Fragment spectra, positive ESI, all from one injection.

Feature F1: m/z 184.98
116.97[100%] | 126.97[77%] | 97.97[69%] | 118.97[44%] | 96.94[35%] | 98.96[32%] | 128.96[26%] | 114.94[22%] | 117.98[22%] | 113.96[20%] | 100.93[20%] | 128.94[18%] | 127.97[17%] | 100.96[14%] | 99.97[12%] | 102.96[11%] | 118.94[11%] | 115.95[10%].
Likely inorganic or metal-containing ion. Retention 13.6 min.

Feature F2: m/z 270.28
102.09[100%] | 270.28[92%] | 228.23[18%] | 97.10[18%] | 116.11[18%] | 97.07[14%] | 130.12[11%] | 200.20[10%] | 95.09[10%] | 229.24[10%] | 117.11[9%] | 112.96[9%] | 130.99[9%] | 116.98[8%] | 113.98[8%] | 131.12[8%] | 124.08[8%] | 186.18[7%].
Ion formula probably C17H36NO+. Retention 13.8 min.
Possible structures for C17H35NO [M+H]+ (probability): Capsi-amide, CC(=O)NCCCCCCCCCCCCC(C)C: 18%; N-dodecylpentanamide, CCCCCCCCCCCCNC(=O)CCCC: 4%; none of these: 78%

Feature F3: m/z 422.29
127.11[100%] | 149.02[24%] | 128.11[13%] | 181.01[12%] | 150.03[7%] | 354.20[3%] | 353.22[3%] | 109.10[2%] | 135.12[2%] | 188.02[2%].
Ion C24H40NO5+, likely [M+NH4]+ of C24H36O5; structure open. Another ion of the same compound would help confirm this. Retention 13.9 min.

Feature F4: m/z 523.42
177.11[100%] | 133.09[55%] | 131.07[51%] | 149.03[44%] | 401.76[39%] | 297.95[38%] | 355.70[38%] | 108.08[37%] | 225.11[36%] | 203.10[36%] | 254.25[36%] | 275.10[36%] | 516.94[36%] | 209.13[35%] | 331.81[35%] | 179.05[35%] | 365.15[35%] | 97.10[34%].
Ion formula probably C28H59O8+. Another ion of the same compound would help confirm this. Retention 14.0 min.

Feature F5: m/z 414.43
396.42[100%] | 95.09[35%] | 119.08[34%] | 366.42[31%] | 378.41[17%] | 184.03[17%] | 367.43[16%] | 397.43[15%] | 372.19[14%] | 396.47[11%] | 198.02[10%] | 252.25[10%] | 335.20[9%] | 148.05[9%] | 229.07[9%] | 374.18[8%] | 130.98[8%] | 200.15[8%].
Ion formula probably C26H56NO2+. A better scan would help confirm this. Retention 13.9 min.

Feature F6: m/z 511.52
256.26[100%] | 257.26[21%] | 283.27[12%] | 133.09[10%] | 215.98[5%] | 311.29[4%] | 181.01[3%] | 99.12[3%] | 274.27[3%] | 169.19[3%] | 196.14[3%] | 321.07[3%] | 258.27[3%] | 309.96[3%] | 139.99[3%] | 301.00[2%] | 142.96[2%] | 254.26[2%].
Ion C32H67N2O2+, likely [2M+H]+ of C16H33NO; structure open. Another ion of the same compound would help confirm this. Retention 13.5 min.

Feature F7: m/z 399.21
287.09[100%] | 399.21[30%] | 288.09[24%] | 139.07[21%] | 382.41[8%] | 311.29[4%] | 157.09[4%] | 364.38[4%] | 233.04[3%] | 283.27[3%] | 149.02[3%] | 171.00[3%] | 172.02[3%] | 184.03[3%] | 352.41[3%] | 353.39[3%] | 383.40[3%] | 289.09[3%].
Ion formula probably C22H32NaO5+. A better scan would help confirm this. Retention 13.6 min.

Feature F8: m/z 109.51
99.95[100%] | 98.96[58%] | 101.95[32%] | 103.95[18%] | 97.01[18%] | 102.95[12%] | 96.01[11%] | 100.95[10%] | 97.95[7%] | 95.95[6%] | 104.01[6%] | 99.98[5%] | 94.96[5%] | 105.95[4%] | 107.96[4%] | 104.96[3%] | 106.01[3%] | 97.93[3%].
Likely inorganic or metal-containing ion. Retention 13.7 min.

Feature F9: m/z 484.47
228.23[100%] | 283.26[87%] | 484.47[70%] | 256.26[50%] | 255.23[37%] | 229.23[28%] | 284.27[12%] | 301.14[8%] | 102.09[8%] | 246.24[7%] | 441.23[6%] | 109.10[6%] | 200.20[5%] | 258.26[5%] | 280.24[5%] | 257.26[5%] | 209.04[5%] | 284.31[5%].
Ion formula probably C30H62NO3+. Retention 13.9 min.
Possible structures for C30H61NO3 [M+H]+ (probability): CCCCCCCCCCCCCCCC(=O)OCCN(CCO)CCCCCCCCCC (in silico): 10%; none of these: 90%

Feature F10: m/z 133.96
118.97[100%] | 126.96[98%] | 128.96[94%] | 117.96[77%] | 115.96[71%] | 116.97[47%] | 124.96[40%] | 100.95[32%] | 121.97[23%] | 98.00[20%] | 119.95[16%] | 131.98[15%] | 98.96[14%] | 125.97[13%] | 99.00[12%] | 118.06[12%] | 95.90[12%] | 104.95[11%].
Likely inorganic or metal-containing ion. Retention 13.8 min.

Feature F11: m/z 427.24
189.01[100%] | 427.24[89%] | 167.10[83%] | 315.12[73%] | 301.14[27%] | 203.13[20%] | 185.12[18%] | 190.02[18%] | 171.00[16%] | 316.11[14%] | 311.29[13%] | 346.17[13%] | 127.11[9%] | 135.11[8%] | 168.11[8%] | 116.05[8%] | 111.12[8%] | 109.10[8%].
Ion C24H36NaO5+, likely [M+Na]+ of C24H36O5; structure open. A better scan would help confirm this. Retention 13.6 min.
Possible structures for C24H36O5 [M+Na]+ (probability): CCCCC(CC)COC(=O)c1ccccc1C(=O)OCC(CC)CCC(C)=O (in silico): 8%; 2-O-octanoyl 1-O-octyl benzene-1,2-dicarboxylate, CCCCCCCCOC(=O)c1ccccc1C(=O)OC(=O)CCCCCCC: 4%; none of these: 88%

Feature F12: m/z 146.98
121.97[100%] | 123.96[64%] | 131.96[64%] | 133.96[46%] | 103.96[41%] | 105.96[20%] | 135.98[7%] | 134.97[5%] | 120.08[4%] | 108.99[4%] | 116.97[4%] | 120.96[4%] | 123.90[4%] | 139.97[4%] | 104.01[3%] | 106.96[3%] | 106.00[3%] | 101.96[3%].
Likely inorganic or metal-containing ion. Retention 13.5 min.

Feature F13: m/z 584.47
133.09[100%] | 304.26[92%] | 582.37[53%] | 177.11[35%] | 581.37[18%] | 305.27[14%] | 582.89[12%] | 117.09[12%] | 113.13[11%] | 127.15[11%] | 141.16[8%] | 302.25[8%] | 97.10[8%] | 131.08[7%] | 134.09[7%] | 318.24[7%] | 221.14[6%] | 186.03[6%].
Ion formula probably C30H66NO9+. A better scan would help confirm this. Retention 13.9 min.
Possible structures for C30H62O9 [M+NH4]+ (probability): CCCCCCCCCCCCCCOCCOCCOCCOCCOCCOCCOCCOCCO: 32%; none of these: 68%

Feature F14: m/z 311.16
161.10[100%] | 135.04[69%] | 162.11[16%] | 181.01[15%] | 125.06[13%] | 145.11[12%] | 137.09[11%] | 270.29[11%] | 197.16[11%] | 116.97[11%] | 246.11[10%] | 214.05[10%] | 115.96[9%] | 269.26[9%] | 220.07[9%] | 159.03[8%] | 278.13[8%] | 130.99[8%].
[M+H]+ of C20H22O3; best candidate, uncertain: Avobenzone, COc1ccc(C(=O)CC(=O)c2ccc(C(C)(C)C)cc2)cc1. Class: Linear 1,3-diarylpropanoids. Retention 13.7 min.
Possible structures for C20H22O3 [M+H]+ (probability): Avobenzone, COc1ccc(C(=O)CC(=O)c2ccc(C(C)(C)C)cc2)cc1: 57%; none of these: 43%

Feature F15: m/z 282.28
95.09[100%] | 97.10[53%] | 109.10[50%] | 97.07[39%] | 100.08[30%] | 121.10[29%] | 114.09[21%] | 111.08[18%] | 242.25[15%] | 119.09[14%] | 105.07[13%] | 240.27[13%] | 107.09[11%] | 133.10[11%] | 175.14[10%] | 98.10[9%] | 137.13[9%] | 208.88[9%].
Ion C18H36NO+, likely [M+H]+ of C18H35NO; structure open. Retention 13.5 min.

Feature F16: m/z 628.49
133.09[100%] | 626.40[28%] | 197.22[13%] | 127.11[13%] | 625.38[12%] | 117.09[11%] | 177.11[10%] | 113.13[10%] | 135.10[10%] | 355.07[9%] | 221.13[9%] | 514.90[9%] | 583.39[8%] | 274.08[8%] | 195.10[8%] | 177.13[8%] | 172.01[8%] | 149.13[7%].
Ion formula probably C32H70NO10+. A better scan would help confirm this. Retention 13.9 min.
Possible structures for C32H66O10 [M+NH4]+ (probability): CCCCCCCCCCCCCCOCCOCCOCCOCCOCCOCCOCCOCCOCCO: 25%; none of these: 75%

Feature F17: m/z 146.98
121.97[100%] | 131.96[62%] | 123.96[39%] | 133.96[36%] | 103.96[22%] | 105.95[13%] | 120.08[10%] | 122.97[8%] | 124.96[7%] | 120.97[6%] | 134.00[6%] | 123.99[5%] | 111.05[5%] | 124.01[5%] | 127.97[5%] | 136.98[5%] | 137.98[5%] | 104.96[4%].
Likely inorganic or metal-containing ion. Retention 13.9 min.

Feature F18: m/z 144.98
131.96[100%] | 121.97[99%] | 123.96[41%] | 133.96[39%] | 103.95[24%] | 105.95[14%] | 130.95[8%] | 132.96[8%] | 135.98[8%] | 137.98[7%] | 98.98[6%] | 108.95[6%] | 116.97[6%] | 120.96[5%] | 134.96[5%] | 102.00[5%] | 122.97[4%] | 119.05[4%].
Likely inorganic or metal-containing ion. Retention 13.6 min.

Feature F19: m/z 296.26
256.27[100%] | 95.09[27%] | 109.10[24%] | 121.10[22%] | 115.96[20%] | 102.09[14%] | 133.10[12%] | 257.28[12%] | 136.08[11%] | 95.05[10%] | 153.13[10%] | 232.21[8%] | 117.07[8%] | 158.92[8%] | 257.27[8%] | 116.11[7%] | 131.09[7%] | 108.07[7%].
Ion formula probably C18H34NO2+. Retention 14.0 min.
Possible structures for C18H33NO2 [M+H]+ (probability): 18-aminooctadeca-9,12-dienoic acid, NCCCCCC=CCC=CCCCCCCCC(=O)O: 13%; none of these: 87%

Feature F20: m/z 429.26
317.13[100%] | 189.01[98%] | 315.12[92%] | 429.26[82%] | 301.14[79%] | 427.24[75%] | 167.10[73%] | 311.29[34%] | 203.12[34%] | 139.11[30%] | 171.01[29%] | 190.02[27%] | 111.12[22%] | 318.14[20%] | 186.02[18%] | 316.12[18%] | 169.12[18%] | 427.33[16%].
Ion formula probably C24H38NaO5+. A better scan would help confirm this. Retention 13.8 min.

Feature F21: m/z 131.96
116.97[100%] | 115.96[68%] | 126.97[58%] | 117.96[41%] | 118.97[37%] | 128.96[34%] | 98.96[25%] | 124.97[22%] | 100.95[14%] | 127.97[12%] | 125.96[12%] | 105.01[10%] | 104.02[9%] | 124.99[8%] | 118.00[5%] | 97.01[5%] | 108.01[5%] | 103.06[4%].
Likely inorganic or metal-containing ion. Retention 14.0 min.

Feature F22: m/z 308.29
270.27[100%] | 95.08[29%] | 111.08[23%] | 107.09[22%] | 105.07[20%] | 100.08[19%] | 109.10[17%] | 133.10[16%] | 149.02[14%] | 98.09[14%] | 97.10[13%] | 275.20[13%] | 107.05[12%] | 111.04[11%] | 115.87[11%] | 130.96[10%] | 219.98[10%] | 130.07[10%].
Ion formula probably C20H38NO+. A better scan would help confirm this. Retention 13.9 min.

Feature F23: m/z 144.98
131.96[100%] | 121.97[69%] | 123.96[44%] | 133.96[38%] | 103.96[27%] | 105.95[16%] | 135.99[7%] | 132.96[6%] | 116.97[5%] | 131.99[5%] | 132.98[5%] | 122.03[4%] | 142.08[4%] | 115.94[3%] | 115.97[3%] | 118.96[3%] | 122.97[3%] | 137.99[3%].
Likely inorganic or metal-containing ion. Retention 13.8 min.

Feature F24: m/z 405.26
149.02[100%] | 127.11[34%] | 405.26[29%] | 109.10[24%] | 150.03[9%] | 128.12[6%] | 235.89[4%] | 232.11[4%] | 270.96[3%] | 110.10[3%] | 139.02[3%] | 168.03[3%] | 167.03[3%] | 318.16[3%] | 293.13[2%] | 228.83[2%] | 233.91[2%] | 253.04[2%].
Ion formula probably C24H37O5+. Another ion of the same compound would help confirm this. Retention 13.6 min.

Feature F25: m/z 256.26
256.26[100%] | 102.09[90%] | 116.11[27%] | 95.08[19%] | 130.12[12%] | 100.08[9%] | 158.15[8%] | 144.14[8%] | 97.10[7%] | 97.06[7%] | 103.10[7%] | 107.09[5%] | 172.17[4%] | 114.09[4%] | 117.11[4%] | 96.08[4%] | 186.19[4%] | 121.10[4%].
Ion C16H34NO+, likely [M+H]+ of C16H33NO; structure open. Retention 13.5 min.
Possible structures for C16H33NO [M+H]+ (probability): Palmitamide, CCCCCCCCCCCCCCCC(N)=O: 10%; N,N-dimethyltetradecanamide, CCCCCCCCCCCCCC(=O)N(C)C: 5%; N-methylpentadecanamide, CCCCCCCCCCCCCCC(=O)NC: 4%; none of these: 81%

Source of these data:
MS platform: compact
Run details: method: LC-MS/MS, Bruker compact; run type: blank
Title: 20200304 WT laeA P.solitum extracts
